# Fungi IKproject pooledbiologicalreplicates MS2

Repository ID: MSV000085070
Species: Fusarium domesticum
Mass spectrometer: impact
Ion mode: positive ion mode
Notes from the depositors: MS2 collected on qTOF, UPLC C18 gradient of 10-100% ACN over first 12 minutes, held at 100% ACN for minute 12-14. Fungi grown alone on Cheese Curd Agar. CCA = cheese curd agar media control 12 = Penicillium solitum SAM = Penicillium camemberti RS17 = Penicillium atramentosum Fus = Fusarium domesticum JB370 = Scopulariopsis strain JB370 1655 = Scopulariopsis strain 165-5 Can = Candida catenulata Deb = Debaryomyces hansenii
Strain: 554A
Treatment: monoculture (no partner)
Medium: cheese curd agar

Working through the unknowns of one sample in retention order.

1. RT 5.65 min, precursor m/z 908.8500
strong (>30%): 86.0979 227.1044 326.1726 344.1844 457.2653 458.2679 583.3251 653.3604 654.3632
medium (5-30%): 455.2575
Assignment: By mass alone: 86.0979 C5H12N+. Possible markers: 86.0979 (leucine or isoleucine immonium). No confident formula. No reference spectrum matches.

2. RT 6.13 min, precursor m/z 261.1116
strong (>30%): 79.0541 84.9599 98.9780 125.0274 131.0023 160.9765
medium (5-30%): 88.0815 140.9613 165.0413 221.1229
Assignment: By mass alone: 79.0541 C6H7+. No confident formula. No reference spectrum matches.

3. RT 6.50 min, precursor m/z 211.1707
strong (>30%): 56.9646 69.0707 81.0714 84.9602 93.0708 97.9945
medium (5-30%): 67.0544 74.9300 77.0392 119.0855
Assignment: Best ion formula, uncertain: C13H23O2+. This scan alone may not settle the call. Some main peaks are unassigned, so the spectrum may be mixed.

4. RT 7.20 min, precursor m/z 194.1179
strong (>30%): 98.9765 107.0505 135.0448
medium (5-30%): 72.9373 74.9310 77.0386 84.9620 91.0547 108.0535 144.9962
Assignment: Ion C11H16NO2+, likely [M+H]+ of C11H15NO2; structure open. Some main peaks are unassigned, so the spectrum may be mixed.

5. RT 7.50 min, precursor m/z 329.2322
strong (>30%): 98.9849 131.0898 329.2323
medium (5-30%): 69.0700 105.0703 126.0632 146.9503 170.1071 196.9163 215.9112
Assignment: By mass alone: 105.0703 C8H9+, 69.0700 C5H9+. No confident formula. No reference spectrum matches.

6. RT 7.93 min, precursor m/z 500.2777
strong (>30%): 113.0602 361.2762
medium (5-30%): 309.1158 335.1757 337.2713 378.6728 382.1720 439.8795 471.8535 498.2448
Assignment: Best ion formula, uncertain: C23H44NNaO7P+. This scan alone may not settle the call.

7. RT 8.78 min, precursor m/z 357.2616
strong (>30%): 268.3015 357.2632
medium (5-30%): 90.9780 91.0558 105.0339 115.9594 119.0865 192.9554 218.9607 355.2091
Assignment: By mass alone: 119.0865 C9H11+, 91.0558 C7H7+. Possible markers: 91.0558 (benzyl or tropylium). No confident formula. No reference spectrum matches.

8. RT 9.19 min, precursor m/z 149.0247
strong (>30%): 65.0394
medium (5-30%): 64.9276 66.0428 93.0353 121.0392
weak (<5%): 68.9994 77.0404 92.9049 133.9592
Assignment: Best ion formula, uncertain: C8H5O3+. This scan alone may not settle the call.
Peak formulas, by exact mass: 65.0394: C5H5+

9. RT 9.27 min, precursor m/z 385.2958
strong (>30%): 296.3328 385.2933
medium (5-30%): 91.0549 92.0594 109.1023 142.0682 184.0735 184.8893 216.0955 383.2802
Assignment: By mass alone: 109.1023 C8H13+, 91.0549 C7H7+. Possible markers: 91.0549 (benzyl or tropylium). No confident formula. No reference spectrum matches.

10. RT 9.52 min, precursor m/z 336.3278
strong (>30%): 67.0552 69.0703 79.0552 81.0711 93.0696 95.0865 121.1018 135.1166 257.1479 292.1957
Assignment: Composition C22H42NO+; not identified further. This scan alone may not settle the call. Some main peaks are unassigned, so the spectrum may be mixed.

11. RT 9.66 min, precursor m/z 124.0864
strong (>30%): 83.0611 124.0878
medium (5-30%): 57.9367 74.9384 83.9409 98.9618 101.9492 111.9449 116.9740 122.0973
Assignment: Best ion formula, uncertain: C6H10N3+.

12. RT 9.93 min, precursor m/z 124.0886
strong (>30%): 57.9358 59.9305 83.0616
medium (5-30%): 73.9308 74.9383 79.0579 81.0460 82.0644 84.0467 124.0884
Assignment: By mass alone: 83.0616 C4H7N2+, 81.0460 C4H5N2+. No confident formula. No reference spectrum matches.

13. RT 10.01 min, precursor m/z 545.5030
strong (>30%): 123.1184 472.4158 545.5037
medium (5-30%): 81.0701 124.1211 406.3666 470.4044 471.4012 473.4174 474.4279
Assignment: By mass alone: 123.1184 C9H15+, 81.0701 C6H9+. Formula candidates: C35H65N2O2+ (score 0.34, explains 53%). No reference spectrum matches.

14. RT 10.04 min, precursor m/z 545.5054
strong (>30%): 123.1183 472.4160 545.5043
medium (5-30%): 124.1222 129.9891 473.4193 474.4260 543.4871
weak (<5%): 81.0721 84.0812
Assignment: Best ion formula, uncertain: C35H65N2O2+.
Structure candidates for C35H64N2O2 [M+H]+, most likely first: CCCCCCCCCCCCCCCCCCCCC=CC1CC(=O)N(C2CC(C)(C)NC(C)(C)C2)C1=O (in silico), p=20%; not listed, p=80%
Peak formulas, by exact mass: 545.5043: C35H65N2O2+ (precursor); 472.4160: C31H54NO2+; 123.1183: C9H15+

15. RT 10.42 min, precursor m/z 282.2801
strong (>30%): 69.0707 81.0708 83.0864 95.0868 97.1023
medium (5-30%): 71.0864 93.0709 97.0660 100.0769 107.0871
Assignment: Tentatively the lipid FA 18:1 amide (C18H35NO, [M+H]+).
Peak formulas, by exact mass: 107.0871: C8H11+; 100.0769: C5H10NO+; 97.1023: C7H13+; 97.0660: C6H9O+; 95.0868: C7H11+; 93.0709: C7H9+; 83.0864: C6H11+; 81.0708: C6H9+; 71.0864: C5H11+; 69.0707: C5H9+

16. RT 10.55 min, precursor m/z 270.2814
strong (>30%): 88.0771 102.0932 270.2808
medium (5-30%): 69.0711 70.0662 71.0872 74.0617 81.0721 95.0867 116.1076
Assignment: Ion C17H36NO+, likely [M+H]+ of C17H35NO; structure open. This scan alone may not settle the call.
Structure candidates for C17H35NO [M+H]+, most likely first: Heptadecanamide, CCCCCCCCCCCCCCCCC(N)=O, p=22%; not listed, p=78%
Peak formulas, by exact mass: 270.2808: C17H36NO+ (precursor); 116.1076: C6H14NO+; 95.0867: C7H11+; 88.0771: C4H10NO+; 70.0662: C4H8N+; 69.0711: C5H9+

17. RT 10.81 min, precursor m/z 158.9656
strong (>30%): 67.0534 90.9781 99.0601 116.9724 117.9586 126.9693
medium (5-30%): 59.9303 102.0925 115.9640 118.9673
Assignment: No confident formula. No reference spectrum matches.

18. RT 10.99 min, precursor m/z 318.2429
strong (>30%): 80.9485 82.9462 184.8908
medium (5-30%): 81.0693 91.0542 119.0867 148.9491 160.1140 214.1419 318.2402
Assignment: Best ion formula, uncertain: C20H32NO2+. Some main peaks are unassigned, so the spectrum may be mixed.

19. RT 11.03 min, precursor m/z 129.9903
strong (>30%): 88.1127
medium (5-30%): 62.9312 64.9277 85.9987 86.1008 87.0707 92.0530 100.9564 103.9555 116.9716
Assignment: No confident formula. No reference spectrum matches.

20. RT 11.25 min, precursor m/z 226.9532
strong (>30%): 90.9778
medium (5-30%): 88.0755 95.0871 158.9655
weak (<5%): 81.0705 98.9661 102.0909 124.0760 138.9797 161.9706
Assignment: No confident formula. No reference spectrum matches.

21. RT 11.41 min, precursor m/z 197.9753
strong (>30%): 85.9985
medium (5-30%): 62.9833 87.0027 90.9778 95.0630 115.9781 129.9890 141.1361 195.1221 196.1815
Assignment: No confident formula. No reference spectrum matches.

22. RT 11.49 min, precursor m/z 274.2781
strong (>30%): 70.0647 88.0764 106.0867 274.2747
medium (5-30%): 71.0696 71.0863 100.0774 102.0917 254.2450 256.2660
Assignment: By mass alone: 71.0863 C5H11+, 70.0647 C4H8N+. Possible markers: 70.0647 (proline immonium). No confident formula. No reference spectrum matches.

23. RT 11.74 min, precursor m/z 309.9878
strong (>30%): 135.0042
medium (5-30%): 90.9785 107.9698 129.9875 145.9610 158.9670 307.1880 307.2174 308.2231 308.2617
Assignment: No confident formula. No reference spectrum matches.

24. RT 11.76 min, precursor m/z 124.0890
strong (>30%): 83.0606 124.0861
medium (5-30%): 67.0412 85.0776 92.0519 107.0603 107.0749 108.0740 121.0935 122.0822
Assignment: By mass alone: 83.0606 C4H7N2+. No confident formula. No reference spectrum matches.

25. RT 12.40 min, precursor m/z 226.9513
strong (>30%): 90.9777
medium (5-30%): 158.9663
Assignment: Probably not a sample metabolite as such: salt cluster ion, C3HO4F3Na3+.

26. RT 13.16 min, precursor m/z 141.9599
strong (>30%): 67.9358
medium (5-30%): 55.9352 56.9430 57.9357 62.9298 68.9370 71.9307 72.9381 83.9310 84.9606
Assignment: Reads as inorganic or metal-containing ion.

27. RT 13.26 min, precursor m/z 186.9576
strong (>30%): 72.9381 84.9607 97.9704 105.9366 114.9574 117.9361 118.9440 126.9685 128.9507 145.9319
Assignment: Reads as inorganic or metal-containing ion.

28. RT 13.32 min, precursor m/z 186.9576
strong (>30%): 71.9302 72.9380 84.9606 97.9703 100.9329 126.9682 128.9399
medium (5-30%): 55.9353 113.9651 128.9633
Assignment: Reads as inorganic or metal-containing ion.

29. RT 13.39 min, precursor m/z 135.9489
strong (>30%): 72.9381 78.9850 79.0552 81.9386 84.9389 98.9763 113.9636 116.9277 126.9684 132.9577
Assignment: No confident formula. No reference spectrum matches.

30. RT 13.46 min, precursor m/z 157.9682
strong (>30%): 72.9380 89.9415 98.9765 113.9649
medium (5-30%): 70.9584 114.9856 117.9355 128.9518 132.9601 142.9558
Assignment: Reads as inorganic or metal-containing ion.

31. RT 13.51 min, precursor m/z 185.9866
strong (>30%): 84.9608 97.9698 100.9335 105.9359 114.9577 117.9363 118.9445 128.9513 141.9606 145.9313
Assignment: Reads as inorganic or metal-containing ion.

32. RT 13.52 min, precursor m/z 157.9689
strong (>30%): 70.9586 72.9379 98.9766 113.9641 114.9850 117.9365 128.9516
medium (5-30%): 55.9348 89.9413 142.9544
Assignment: Reads as inorganic or metal-containing ion.

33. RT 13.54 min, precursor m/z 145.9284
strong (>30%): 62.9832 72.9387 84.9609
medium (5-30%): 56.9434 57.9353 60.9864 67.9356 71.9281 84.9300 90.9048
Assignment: Precursor loses C2H2O3 to 71.9281. No confident formula. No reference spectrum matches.
